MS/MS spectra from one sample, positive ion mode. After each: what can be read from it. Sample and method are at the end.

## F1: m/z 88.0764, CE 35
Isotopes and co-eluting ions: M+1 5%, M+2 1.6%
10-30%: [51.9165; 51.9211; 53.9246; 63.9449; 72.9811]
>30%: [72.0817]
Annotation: The ion is C4H10NO+. A better scan would help confirm this. tR 19.9 min.

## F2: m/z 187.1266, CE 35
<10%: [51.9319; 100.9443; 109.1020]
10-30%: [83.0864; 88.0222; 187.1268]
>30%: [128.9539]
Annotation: Low-mass fragments fit 109.1020 C8H13+, 83.0864 C6H11+. Formula: undetermined. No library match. The spectrum may be mixed. tR 19.7 min.

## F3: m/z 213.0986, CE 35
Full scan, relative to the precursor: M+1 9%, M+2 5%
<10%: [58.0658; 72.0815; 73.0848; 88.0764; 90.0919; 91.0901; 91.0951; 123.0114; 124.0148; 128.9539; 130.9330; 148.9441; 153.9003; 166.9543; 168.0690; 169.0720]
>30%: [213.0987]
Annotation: The ion is C7H18NO4S+. The selected precursor is its M+1 isotope peak. tR 19.7 min.

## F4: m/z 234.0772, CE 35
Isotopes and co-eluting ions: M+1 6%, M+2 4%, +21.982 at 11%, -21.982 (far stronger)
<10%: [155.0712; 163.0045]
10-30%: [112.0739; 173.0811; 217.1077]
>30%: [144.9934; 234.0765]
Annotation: Tentatively C[N+](C)(CCO)CCCS(=O)(=O)[O-] (C7H17NO4S, [M+Na]+). Class: Organic sulfonic acids and derivatives. tR 20.0 min.
Assigned peaks: 112.0739 C4H11NNaO+; 144.9934 C3H6NaO3S+ (loss of C4H11NO); 163.0045 C3H8NaO4S+ (loss of C4H9N); 234.0765 precursor
Structure candidates for C7H17NO4S [M+Na]+, most likely first: C[N+](C)(CCO)CCCS(=O)(=O)[O-]: 0.59; none of these: 0.41

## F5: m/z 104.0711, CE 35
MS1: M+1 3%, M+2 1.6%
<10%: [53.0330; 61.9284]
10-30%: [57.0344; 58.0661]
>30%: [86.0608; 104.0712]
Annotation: Tentatively 3-aminoisobutanoic acid, CC(CN)C(=O)O (C4H9NO2, [M+H]+). tR 19.7 min.
Assigned peaks: 57.0344 C3H5O+ (loss of CH5NO); 58.0661 C3H8N+ (loss of CH2O2); 86.0608 C4H8NO+ (loss of H2O); 104.0712 precursor
Structure candidates for C4H9NO2 [M+H]+, most likely first: 3-aminoisobutanoic acid, CC(CN)C(=O)O: 0.62; none of these: 0.38

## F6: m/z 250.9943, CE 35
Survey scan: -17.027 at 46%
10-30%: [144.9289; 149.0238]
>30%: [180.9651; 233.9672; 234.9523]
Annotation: Likely inorganic or metal-containing ion. tR 20.1 min.

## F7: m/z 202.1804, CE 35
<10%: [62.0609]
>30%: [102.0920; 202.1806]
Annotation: [M+H]+ of C11H23NO2; probably 4-Hydroxy-1-(2-hydroxyethyl)-2,2,6,6-tetramethylpiperidine, CC1(C)CC(O)CC(C)(C)N1CCO or a near isomer. The spectrum may be mixed. tR 20.2 min.
Assigned peaks: 62.0609 C2H8NO+; 102.0920 C5H12NO+; 202.1806 precursor
Structure candidates for C11H23NO2 [M+H]+, most likely first: 4-Hydroxy-1-(2-hydroxyethyl)-2,2,6,6-tetramethylpiperidine, CC1(C)CC(O)CC(C)(C)N1CCO: 0.35; none of these: 0.65

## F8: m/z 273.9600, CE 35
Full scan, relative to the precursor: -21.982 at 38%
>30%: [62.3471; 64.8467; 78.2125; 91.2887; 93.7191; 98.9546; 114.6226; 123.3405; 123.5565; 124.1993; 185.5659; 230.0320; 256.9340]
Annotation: Tentative composition C5H6ClN5NaOS2+. Much of the strong signal is not assigned to this ion. tR 20.0 min.

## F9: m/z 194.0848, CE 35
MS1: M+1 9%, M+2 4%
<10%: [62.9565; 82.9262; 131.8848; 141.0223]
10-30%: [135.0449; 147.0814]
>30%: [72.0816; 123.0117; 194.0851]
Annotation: Tentative composition C7H16NO3S+. tR 20.1 min.
Assigned peaks: 72.0816 C4H10N+; 123.0117 C3H7O3S+ (loss of C4H9N); 194.0851 precursor

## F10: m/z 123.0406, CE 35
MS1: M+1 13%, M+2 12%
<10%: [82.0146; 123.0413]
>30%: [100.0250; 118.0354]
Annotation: Likely magnesium adduct ion: MgC4H7N2O+. tR 19.9 min.

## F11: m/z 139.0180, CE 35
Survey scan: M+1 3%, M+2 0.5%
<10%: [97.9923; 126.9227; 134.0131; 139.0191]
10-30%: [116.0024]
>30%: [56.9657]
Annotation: Likely calcium adduct ion: CaC4H7N2O+. A better scan would help confirm this. tR 19.7 min.

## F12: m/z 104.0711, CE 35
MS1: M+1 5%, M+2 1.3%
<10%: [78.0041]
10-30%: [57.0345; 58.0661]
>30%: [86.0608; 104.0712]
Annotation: Tentatively 3-aminoisobutanoic acid, CC(CN)C(=O)O (C4H9NO2, [M+H]+). tR 20.2 min.
Assigned peaks: 57.0345 C3H5O+ (loss of CH5NO); 58.0661 C3H8N+ (loss of CH2O2); 86.0608 C4H8NO+ (loss of H2O); 104.0712 precursor
Structure candidates for C4H9NO2 [M+H]+, most likely first: 3-aminoisobutanoic acid, CC(CN)C(=O)O: 0.62; none of these: 0.38

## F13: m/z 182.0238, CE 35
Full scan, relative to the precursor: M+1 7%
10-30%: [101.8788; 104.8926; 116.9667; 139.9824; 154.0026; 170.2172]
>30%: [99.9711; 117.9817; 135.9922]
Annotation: Likely inorganic or metal-containing ion. tR 20.0 min.

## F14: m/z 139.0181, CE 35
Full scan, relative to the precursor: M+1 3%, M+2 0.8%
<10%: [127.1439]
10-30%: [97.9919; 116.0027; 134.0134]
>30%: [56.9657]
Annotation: Likely calcium adduct ion: CaC4H7N2O+. A better scan would help confirm this. tR 20.1 min.

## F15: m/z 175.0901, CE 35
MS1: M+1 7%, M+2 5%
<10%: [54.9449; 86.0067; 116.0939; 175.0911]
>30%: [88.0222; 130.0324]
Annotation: Tentatively N,N-dimethylmorpholine-4-carbothioamide, CN(C)C(=S)N1CCOCC1 (C7H14N2OS, [M+H]+). tR 19.8 min.
Assigned peaks: 86.0067 C3H4NS+ (loss of C4H11NO); 88.0222 C3H6NS+ (loss of C4H9NO); 130.0324 C5H8NOS+ (loss of C2H7N); 175.0911 precursor
Structure candidates for C7H14N2OS [M+H]+, most likely first: N,N-dimethylmorpholine-4-carbothioamide, CN(C)C(=S)N1CCOCC1: 0.59; none of these: 0.41

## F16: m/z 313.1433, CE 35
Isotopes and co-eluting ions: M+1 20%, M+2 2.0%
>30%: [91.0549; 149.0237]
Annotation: [M+H]+ of C19H20O4; probably Benzyl butyl phthalate, CCCCOC(=O)c1ccccc1C(=O)OCc1ccccc1 or a near isomer. Class: Benzene and substituted derivatives. tR 19.7 min.
Assigned peaks: 91.0549 C7H7+; 149.0237 C8H5O3+
Structure candidates for C19H20O4 [M+H]+, most likely first: Benzyl butyl phthalate, CCCCOC(=O)c1ccccc1C(=O)OCc1ccccc1: 0.86; none of these: 0.14

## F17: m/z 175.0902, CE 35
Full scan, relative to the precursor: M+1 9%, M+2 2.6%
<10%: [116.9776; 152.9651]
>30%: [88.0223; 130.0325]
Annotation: Tentative composition C7H15N2OS+. tR 20.2 min.
Assigned peaks: 88.0223 C3H6NS+ (loss of C4H9NO); 130.0325 C5H8NOS+ (loss of C2H7N)

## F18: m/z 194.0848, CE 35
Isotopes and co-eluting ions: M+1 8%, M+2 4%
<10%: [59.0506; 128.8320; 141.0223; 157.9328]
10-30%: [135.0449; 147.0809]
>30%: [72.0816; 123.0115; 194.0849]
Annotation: Tentative composition C7H16NO3S+. tR 19.7 min.
Assigned peaks: 72.0816 C4H10N+; 123.0115 C3H7O3S+ (loss of C4H9N); 194.0849 precursor

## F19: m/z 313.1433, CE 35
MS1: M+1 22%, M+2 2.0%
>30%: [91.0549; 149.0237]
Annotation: [M+H]+ of C19H20O4; probably Benzyl butyl phthalate, CCCCOC(=O)c1ccccc1C(=O)OCc1ccccc1 or a near isomer. Class: Benzene and substituted derivatives. tR 20.1 min.
Assigned peaks: 91.0549 C7H7+; 149.0237 C8H5O3+
Structure candidates for C19H20O4 [M+H]+, most likely first: Benzyl butyl phthalate, CCCCOC(=O)c1ccccc1C(=O)OCc1ccccc1: 0.85; none of these: 0.15

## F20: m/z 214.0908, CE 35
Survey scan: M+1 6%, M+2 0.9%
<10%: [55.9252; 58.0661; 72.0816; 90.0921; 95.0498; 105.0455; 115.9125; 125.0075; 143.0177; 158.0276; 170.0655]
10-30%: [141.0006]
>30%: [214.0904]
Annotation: Tentative composition C7H18NO4S+. The selected precursor is its M+2 isotope peak. tR 20.1 min.

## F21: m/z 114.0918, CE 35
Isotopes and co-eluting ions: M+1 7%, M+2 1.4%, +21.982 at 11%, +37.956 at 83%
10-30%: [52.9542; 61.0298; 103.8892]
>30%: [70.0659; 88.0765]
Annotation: Likely formula C6H11NO ([M+H]+, ion C6H12NO+). tR 19.8 min.
Assigned peaks: 70.0659 C4H8N+ (loss of C2H4O); 88.0765 C4H10NO+ (loss of C2H2)
Structure candidates for C6H11NO [M+H]+, most likely first: 2,4,5-trimethyl-2,5-dihydro-1,3-oxazole, CC1=NC(C)OC1C: 0.14; none of these: 0.86

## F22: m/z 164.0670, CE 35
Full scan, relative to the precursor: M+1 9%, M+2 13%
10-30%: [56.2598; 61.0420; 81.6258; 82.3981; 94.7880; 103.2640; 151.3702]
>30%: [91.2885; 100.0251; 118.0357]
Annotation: Likely magnesium adduct ion: MgC6H10N3O+. A better scan would help confirm this. tR 20.0 min.

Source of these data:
Source: Mus musculus
Acquired on: Thermo Q Exactive Orbitrap
Sample: health: diabetic pregnancy (hyperglycemic); treatment: 13C-glucose infusion of dam for 3 hours; time: embryonic day 12; genotype: Akita diabetic dam; material: fetal heart; chromatography: HILIC; SeQuant ZIC-HILIC (150 x 2.1mm,5um)
Dataset: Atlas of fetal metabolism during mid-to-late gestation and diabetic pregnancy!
